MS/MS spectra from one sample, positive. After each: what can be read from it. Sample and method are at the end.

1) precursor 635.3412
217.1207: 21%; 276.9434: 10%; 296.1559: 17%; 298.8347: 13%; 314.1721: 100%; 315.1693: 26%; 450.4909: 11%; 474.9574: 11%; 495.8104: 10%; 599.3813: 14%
C30H47N6O9+; most likely C30H46N6O9 as [M+H]+. No structure assigned. This scan alone may not settle the call. Confidence 0.87. RT = 3.1 min.
Annotated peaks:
- 217.1207: C12H15N3O+•
- 296.1559: C9H22N5O6+
- 315.1693: C18H23N2O3+
Possible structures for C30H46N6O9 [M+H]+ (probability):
- CC(C)CC(NC(=O)C1CCCN1C(=O)C1CCC(=O)N1)C(=O)N1CCCC1C(=O)N1CCCC1C(=O)NC(C(=O)O)C(C)O (in silico) (0.11)
- other (0.89)

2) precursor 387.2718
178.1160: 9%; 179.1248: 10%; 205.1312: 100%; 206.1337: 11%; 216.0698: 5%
Best ion formula, uncertain: C20H36N4NaO2+. This scan alone may not settle the call. Confidence 0.76. RT = 3.6 min.
Annotated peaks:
- 205.1312: C10H18N2NaO+ (loss of C10H18N2O)

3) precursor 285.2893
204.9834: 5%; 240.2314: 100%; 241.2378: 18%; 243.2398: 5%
C17H37N2O+; most likely C17H36N2O as [M+H]+. No structure assigned. This scan alone may not settle the call. Confidence 0.76. RT = 5.3 min.
Annotated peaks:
- 240.2314: C15H30NO+ (loss of C2H7N)
Possible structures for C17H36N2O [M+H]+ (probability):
- N-[3-(Dimethylamino)propyl]dodecanamide, CCCCCCCCCCCC(=O)NCCCN(C)C (0.25)
- N-[2-(dimethylamino)ethyl]tridecanamide, CCCCCCCCCCCCC(=O)NCCN(C)C (0.10)
- N-[3-(ethylamino)propyl]dodecanamide, CCCCCCCCCCCC(=O)NCCCNCC (0.03)
- other (0.62)

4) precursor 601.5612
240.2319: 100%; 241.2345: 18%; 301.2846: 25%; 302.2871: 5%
Best ion formula, uncertain: C34H73N4O4+. Confidence 0.87. RT = 5.3 min.
Annotated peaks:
- 240.2319: C15H30NO+
- 301.2846: C17H37N2O2+
Possible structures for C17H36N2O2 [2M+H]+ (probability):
- lauramidopropyl dimethylamine oxide, CCCCCCCCCCCC(=O)NCCC[N+](C)(C)[O-] (0.30)
- other (0.70)

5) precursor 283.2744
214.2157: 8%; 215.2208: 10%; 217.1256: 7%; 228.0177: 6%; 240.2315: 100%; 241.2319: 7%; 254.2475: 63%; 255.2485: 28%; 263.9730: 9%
C17H35N2O+; most likely C17H34N2O as [M+H]+. No structure assigned. Confidence 0.85. RT = 5.5 min.
Annotated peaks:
- 214.2157: C13H28NO+ (loss of C4H7N)
- 240.2315: C15H30NO+ (loss of C2H5N)
- 254.2475: C16H32NO+ (loss of CH3N)
Possible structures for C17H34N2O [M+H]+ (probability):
- 1-(1,4-diazepan-1-yl)dodecan-1-one, CCCCCCCCCCCC(=O)N1CCCNCC1 (0.19)
- N-methyl-N-pyrrolidin-3-yldodecanamide, CCCCCCCCCCCC(=O)N(C)C1CCNC1 (0.04)
- other (0.77)

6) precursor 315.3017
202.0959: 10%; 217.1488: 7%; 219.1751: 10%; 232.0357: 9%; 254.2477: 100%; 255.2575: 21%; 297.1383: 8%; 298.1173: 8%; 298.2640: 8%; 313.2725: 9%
Best ion formula, uncertain: C18H39N2O2+. This scan alone may not settle the call. Confidence 0.71. RT = 5.7 min.
Annotated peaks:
- 254.2477: C16H32NO+ (loss of C2H7NO)

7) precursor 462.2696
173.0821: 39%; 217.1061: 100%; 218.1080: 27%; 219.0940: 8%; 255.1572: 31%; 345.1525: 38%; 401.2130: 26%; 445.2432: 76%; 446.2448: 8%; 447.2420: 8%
Neutral losses: NH3 to 445.2432. Formula: undetermined. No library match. RT = 5.8 min

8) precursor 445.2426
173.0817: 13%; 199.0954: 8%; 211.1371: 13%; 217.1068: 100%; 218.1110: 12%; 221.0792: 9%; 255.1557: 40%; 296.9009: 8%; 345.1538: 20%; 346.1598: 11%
Best ion formula, uncertain: C22H37O9+. Another ion of the same compound would help confirm this. Confidence 0.78. RT = 5.8 min.
Annotated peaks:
- 199.0954: C10H15O4+
- 217.1068: C10H17O5+
- 345.1538: C16H25O8+ (loss of C6H12O)

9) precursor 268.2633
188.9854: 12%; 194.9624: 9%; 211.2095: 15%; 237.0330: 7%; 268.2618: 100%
Best ion formula, uncertain: C17H34NO+. Possibly formed in the source. RT = 6.0 min

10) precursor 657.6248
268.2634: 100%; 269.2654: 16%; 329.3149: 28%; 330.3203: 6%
Best ion formula, uncertain: C38H81N4O4+. Confidence 0.82. RT = 6.0 min.
Annotated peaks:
- 268.2634: C17H34NO+
- 329.3149: C19H41N2O2+
Possible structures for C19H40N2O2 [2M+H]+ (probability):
- N,N-dimethyl-3-(tetradecanoylamino)propan-1-amine oxide, CCCCCCCCCCCCCC(=O)NCCC[N+](C)(C)[O-] (0.30)
- other (0.70)

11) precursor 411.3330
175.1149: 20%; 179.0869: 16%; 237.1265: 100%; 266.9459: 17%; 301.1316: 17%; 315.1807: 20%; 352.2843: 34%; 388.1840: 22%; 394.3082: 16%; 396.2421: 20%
Best ion formula, uncertain: C22H43N4O3+. This scan alone may not settle the call. Some main peaks are unassigned, so the spectrum may be mixed. RT = 6.0 min

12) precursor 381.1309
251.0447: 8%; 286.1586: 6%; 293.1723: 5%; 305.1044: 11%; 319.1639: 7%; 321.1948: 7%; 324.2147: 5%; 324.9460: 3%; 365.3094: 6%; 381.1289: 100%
Best ion formula, uncertain: C20H22NaO6+. This scan alone may not settle the call. RT = 6.1 min

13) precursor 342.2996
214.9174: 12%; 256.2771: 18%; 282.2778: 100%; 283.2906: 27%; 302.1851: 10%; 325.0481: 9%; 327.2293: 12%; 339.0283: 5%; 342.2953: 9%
Best ion formula, uncertain: C20H40NO3+. Confidence 0.89. RT = 6.1 min.
Annotated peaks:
- 282.2778: C18H36NO+ (loss of C2H4O2)

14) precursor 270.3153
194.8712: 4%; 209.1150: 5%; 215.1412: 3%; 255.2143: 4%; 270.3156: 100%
Ion formula C18H40N+; adduct and structure open. RT = 6.3 min

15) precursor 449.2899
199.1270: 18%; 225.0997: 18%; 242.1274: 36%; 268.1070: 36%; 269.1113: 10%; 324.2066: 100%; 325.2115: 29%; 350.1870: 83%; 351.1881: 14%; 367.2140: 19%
[M+H]+ of C27H36N4O2; best candidate, uncertain: O=C(Nc1ccc(Cc2ccc(NC(=O)NC3CCCCC3)cc2)cc1)NC1CCCCC1. Confidence 0.54. RT = 6.3 min.
Annotated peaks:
- 242.1274: C14H16N3O+
- 268.1070: C15H14N3O2+ (loss of C12H23N)
- 324.2066: C20H26N3O+ (loss of C7H11NO)
- 350.1870: C21H24N3O2+ (loss of C6H13N)
- 367.2140: C21H27N4O2+ (loss of C6H10)
Possible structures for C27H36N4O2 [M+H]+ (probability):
- O=C(Nc1ccc(Cc2ccc(NC(=O)NC3CCCCC3)cc2)cc1)NC1CCCCC1 (0.54)
- other (0.46)

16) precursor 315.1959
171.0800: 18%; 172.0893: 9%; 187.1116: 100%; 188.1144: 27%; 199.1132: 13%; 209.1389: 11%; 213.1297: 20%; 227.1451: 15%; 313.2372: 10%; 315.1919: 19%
[M+H]+ of C20H26O3; a weak lead is CC(C)c1ccc2c(c1)C(=O)CC1C(C)(C(=O)O)CCCC21C or something close to it. Likely class: Prenol lipids. Confidence 0.58. RT = 6.3 min.
Annotated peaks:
- 171.0800: C12H11O+ (loss of C8H16O2)
- 187.1116: C13H15O+ (loss of C7H12O2)
- 315.1919: precursor
Possible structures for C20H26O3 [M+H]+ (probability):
- CC(C)c1ccc2c(c1)C(=O)CC1C(C)(C(=O)O)CCCC21C (0.43)
- CC(C)c1ccc2c(c1)C(=O)C(O)C1C(C)(C=O)CCCC21C (0.05)
- 12-Oxograndiflorenic acid, C=C1CC23CCC4C(C)(C(=O)O)CCCC4(C)C2=CC(=O)C1C3 (0.03)
- other (0.49)

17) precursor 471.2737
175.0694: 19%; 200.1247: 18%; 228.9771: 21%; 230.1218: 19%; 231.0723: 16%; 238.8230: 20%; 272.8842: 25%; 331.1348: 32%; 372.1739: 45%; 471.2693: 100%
Best ion formula, uncertain: C26H40NaO6+. This scan alone may not settle the call. Some main peaks are unassigned, so the spectrum may be mixed. RT = 6.3 min

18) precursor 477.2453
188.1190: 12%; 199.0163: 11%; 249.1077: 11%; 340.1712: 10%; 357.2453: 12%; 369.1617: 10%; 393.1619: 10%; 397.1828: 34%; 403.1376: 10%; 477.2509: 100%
Ranked ion formulas (unconfirmed): C22H41N2O5S2+ 0.21. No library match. RT = 6.5 min

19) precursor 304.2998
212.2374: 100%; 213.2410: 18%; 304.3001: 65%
Ion formula C21H38N+; adduct and structure open. Likely class: Benzene and substituted derivatives. This scan alone may not settle the call. Confidence 0.98. RT = 6.5 min.
Annotated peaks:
- 212.2374: C14H30N+ (loss of C7H8)
- 304.3001: precursor

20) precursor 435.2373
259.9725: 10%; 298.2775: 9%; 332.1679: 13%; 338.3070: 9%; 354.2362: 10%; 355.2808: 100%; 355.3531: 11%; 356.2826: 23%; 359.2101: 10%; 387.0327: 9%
[M+Na]+ of C19H40O7S; probably 2-[2-(2-tridecoxyethoxy)ethoxy]ethyl hydrogen sulfate, CCCCCCCCCCCCCOCCOCCOCCOS(=O)(=O)O or a near isomer. Confidence 0.70. RT = 6.9 min.
Annotated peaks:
- 355.2808: C19H40NaO4+ (loss of SO3)
Possible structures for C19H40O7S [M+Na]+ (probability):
- 2-[2-(2-tridecoxyethoxy)ethoxy]ethyl hydrogen sulfate, CCCCCCCCCCCCCOCCOCCOCCOS(=O)(=O)O (0.70)
- other (0.30)

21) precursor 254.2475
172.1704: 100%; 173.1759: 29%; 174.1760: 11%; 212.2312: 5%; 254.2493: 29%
Ion formula C16H32NO+; adduct and structure open. This scan alone may not settle the call. Confidence 0.94. RT = 7.0 min.
Annotated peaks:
- 172.1704: C10H22NO+ (loss of C6H10)
- 254.2493: precursor
Possible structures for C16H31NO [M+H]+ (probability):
- N-cyclohexyldecanamide, CCCCCCCCCC(=O)NC1CCCCC1 (0.07)
- N-(3-methylcyclopentyl)decanamide, CCCCCCCCCC(=O)NC1CCC(C)C1 (0.03)
- other (0.90)

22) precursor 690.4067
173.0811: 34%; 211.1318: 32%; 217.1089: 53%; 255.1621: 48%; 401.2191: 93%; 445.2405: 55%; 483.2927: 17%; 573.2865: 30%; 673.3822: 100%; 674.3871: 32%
Neutral losses: NH3 to 673.3822. Formula: undetermined. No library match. RT = 7.1 min

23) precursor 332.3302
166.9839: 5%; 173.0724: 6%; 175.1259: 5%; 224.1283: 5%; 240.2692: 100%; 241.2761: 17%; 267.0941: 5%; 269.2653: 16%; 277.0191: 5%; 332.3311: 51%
[M]+ of C23H42N; a weak lead is Benzyl-dimethyl-tetradecylammonium, CCCCCCCCCCCCCC[N+](C)(C)Cc1ccccc1 or something close to it. This scan alone may not settle the call. Confidence 0.62. RT = 7.2 min.
Annotated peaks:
- 240.2692: C16H34N+ (loss of C7H8)
- 332.3311: precursor
Possible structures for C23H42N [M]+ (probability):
- Benzyl-dimethyl-tetradecylammonium, CCCCCCCCCCCCCC[N+](C)(C)Cc1ccccc1 (0.44)
- other (0.56)

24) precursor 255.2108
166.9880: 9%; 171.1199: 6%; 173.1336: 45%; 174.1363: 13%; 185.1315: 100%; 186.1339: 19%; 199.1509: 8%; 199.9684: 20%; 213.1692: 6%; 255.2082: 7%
Best ion formula, uncertain: C19H27+. Possibly formed in the source. Confidence 0.82. RT = 7.2 min.
Annotated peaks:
- 185.1315: C14H17+ (loss of C5H10)

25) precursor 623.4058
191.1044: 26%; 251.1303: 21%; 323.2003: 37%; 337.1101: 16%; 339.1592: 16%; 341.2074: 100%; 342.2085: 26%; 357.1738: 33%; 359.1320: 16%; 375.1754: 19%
Ion formula C40H56NaO4+; adduct and structure open. This scan alone may not settle the call. RT = 7.2 min

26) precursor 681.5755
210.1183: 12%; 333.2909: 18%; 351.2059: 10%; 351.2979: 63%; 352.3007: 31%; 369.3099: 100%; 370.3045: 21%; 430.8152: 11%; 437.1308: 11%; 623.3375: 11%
Best ion formula, uncertain: C40H77N2O6+. Confidence 0.83. RT = 7.3 min.
Annotated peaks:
- 333.2909: C21H37N2O+
- 369.3099: C21H41N2O3+
Possible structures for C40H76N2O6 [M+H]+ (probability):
- CCCCCCCCCCCCCC(CC(=O)NC(CCCN)C(=O)O)OC(=O)C(O)CCCCCCCCC1CC1CCCCCC (0.18)
- CCCCCCCCCCCCCC(CC(=O)NC(CCCN)C(=O)O)OC(=O)CC(O)CCCCCCCC1CC1CCCCCC (0.05)
- other (0.77)

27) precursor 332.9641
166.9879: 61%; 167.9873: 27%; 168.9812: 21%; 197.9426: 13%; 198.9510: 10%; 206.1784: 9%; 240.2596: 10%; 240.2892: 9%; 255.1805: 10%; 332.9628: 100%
Reads as inorganic or metal-containing ion. This scan alone may not settle the call. Confidence 0.72. RT = 7.3 min

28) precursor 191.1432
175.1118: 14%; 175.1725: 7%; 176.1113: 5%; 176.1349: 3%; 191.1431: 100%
Best ion formula, uncertain: C13H19O+. RT = 7.5 min

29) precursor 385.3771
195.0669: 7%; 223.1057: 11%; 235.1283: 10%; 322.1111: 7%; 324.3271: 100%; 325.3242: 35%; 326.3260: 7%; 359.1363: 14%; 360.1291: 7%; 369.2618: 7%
Best ion formula, uncertain: C23H49N2O2+. This scan alone may not settle the call. Confidence 0.60. RT = 7.5 min.
Annotated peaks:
- 324.3271: C21H42NO+ (loss of C2H7NO)
Possible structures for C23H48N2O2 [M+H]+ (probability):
- N,N-dimethyl-3-(octadecanoylamino)propan-1-amine oxide, CCCCCCCCCCCCCCCCCC(=O)NCCC[N+](C)(C)[O-] (0.26)
- other (0.74)

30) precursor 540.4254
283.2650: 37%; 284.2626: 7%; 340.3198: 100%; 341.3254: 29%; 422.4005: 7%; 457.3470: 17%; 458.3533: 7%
Best ion formula, uncertain: C31H58NO6+. This scan alone may not settle the call. Confidence 0.77. RT = 7.5 min.
Annotated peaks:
- 340.3198: C21H42NO2+
- 422.4005: C27H52NO2+ (loss of C4H6O4)

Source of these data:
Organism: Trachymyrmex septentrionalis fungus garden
Acquired on: maXis
Material: fungus garden
Extract: dichloromethane/methanol
Method: C18 reversed phase, ESI, maXis Q-TOF
Project: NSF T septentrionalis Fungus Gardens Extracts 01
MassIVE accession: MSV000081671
